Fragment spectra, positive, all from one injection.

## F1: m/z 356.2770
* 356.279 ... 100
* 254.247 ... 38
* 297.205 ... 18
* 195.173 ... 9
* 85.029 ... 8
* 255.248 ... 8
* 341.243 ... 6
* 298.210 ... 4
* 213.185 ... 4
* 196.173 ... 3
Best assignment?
C20H38NO4+; most likely C20H37NO4 as [M+H]+. No structure assigned. Likely class: Fatty Acyls. This scan alone may not settle the call. RT 295 s.
Fragment ions: 356.279 precursor; 297.205 C17H29O4+ (loss of C3H9N); 254.247 C16H32NO+; 213.185 C13H25O2+; 195.173 C13H23O+; 85.029 C4H5O2+

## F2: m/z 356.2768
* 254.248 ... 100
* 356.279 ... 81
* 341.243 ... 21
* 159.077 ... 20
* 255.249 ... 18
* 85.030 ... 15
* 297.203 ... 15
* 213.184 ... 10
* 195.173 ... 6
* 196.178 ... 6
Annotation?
Tentative composition C20H38NO4+. This scan alone may not settle the call. RT 297 s.
Fragment ions: 356.279 precursor; 297.203 C17H29O4+ (loss of C3H9N); 254.248 C16H32NO+; 213.184 C13H25O2+; 195.173 C13H23O+; 85.030 C4H5O2+

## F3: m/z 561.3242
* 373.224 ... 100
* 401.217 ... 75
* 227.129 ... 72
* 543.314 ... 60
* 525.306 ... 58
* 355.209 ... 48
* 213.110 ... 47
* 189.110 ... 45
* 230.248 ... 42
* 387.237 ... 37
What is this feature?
Tentative composition C28H49O11+. RT 297 s.
Fragment ions: 543.314 C28H47O10+ (loss of H2O); 525.306 C28H45O9+ (loss of 2 H2O); 401.217 C20H33O8+; 387.237 C20H35O7+; 373.224 C19H33O7+; 355.209 C19H31O6+; 227.129 C12H19O4+; 213.110 C11H17O4+; 189.110 C9H17O4+

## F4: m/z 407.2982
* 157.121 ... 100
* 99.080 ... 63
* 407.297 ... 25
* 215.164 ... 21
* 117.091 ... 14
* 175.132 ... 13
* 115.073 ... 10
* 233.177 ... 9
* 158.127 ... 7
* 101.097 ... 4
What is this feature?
C21H43O7+; most likely C21H42O7 as [M+H]+. No structure assigned. Likely class: Organooxygen compounds. RT 299 s.
Fragment ions: 407.297 precursor; 233.177 C12H25O4+; 215.164 C12H23O3+; 175.132 C9H19O3+; 157.121 C9H17O2+; 117.091 C6H13O2+; 101.097 C6H13O+; 99.080 C6H11O+
Candidates for C21H42O7 [M+H]+, with the chance of each: C=CCOCC(C)OCC(C)OCC(C)OCC(C)OCC(C)OCC(C)O (45%); other (55%)

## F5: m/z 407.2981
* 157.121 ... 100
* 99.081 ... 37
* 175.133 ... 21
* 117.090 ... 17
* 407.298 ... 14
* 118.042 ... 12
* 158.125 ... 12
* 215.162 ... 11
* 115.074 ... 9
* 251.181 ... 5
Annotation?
C21H43O7+; most likely C21H42O7 as [M+H]+. No structure assigned. Likely class: Organooxygen compounds. RT 301 s.
Fragment ions: 407.298 precursor; 215.162 C12H23O3+; 175.133 C9H19O3+; 157.121 C9H17O2+; 117.090 C6H13O2+; 115.074 C6H11O2+; 99.081 C6H11O+
Candidates for C21H42O7 [M+H]+, with the chance of each: C=CCOCC(C)OCC(C)OCC(C)OCC(C)OCC(C)OCC(C)O (45%); other (55%)

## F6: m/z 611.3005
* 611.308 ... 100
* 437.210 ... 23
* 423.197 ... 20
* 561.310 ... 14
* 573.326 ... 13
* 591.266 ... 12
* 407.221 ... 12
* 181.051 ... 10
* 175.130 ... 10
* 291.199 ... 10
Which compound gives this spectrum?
The ion is C29H48NaO12+. Another ion of the same compound would help confirm this. RT 304 s.

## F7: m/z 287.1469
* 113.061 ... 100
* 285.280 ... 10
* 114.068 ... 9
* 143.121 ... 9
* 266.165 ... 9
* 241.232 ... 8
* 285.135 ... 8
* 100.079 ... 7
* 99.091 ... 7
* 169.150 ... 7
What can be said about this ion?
Tentative composition C17H20NO3+. The selected precursor is its M+1 isotope peak. RT 304 s.

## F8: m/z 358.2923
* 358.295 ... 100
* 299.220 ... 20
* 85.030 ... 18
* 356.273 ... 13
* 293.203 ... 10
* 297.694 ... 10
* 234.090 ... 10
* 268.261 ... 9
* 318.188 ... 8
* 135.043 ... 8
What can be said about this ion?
Tentative composition C20H40NO4+. This scan alone may not settle the call. RT 311 s.

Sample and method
Source: Homo sapiens
Instrument: maXis
Preparation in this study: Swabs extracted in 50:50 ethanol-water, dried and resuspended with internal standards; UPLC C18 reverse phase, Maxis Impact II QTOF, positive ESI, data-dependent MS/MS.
Material: skin swab, armpit
Method: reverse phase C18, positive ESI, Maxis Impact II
Time: Week 3
Clinical group: healthy
Dataset: Lululemon clothes study
